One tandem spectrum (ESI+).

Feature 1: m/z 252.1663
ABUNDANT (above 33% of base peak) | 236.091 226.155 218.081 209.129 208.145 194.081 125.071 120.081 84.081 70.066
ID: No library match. Formula: undetermined. Eluted at 7.7 min.

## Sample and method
Source given for the study: Streptomyces
Instrument: Q Exactive
Genotype: wild type
Extract: methanol
Title: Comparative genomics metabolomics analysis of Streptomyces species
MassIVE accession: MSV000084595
